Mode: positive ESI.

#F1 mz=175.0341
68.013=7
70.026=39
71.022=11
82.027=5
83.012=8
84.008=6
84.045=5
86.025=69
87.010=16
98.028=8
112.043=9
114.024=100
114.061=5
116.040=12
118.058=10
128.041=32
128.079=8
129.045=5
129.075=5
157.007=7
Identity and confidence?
By mass alone: 84.008 C3H2NO2+, 68.013 C3H2NO+. tR 16 s.

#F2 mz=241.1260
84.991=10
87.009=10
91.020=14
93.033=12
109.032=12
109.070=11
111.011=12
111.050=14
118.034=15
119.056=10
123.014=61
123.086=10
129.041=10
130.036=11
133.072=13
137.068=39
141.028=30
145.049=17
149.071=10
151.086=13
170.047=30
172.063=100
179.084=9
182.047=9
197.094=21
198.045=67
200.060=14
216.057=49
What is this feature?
By mass alone: 93.033 C6H5O+. tR 189 s.

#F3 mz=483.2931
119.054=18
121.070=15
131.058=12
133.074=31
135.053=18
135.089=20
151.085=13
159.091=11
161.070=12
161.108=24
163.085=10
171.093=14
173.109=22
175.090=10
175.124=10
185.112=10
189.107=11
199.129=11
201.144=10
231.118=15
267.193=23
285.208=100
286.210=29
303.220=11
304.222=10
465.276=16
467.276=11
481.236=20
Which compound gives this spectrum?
By mass alone: 161.070 C9H9N2O+. tR 212 s.

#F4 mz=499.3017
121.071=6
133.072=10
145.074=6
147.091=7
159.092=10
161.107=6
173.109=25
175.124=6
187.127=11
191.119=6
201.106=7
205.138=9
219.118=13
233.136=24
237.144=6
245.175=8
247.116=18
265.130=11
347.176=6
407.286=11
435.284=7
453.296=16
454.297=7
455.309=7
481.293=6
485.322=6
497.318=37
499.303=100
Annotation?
Mass differences fit CH2O2 to 453.296, CH2O2 + H2O to 435.284. By mass alone: 161.107 C10H13N2+, 159.092 C10H11N2+. tR 252 s.

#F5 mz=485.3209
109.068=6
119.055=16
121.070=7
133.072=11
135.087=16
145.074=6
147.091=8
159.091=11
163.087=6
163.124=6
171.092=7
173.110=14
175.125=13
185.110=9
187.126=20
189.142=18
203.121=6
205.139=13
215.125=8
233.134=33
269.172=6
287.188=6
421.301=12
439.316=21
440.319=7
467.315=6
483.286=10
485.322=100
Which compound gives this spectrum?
By mass alone: 159.091 C10H11N2+. tR 258 s.

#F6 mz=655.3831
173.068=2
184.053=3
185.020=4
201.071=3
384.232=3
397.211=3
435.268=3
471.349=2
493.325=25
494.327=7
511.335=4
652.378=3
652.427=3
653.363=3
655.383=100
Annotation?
Likely formula C36H56O9 ([M+Na]+, ion C36H56NaO9+). tR 260 s.

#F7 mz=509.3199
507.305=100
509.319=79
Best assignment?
Formula candidates: C25H46N2NaO7+ (score 0.09, explains 60%). tR 277 s.

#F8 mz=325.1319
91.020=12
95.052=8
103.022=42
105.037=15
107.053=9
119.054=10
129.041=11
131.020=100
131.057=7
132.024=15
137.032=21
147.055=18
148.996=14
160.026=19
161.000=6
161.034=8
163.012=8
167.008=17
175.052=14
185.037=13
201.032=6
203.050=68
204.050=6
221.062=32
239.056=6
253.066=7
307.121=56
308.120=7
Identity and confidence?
Mass differences fit H2O to 307.121. By mass alone: 147.055 C8H7N2O+. tR 285 s.

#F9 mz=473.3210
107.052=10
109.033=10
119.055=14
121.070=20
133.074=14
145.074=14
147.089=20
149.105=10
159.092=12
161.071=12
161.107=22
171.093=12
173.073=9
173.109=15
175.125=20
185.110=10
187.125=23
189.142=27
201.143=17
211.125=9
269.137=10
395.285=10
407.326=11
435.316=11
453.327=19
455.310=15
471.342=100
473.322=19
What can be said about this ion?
Mass differences fit H2O to 455.310. By mass alone: 161.107 C10H13N2+. tR 298 s.

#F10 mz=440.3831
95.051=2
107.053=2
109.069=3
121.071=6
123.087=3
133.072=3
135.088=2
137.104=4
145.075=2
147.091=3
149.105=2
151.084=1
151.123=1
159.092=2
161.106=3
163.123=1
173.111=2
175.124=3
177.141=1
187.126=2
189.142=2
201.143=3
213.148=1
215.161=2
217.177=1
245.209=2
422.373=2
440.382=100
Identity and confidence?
Mass differences fit H2O to 422.373. By mass alone: 163.123 C10H15N2+, 159.092 C10H11N2+, 151.123 C9H15N2+. tR 349 s.

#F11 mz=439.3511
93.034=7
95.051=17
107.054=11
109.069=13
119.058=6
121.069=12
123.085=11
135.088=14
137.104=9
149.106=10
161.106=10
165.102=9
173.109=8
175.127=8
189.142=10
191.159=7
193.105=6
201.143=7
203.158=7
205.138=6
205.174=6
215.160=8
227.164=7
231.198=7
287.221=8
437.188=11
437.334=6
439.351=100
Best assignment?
By mass alone: 165.102 C9H13N2O+. tR 406 s.

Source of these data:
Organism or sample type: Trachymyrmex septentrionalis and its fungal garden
MS platform: impact HD
This injection: material: fungus garden; latitude and longitude as deposited: 35.86 N, 78.76 W; extract: dichloromethane:methanol 2:1
Project: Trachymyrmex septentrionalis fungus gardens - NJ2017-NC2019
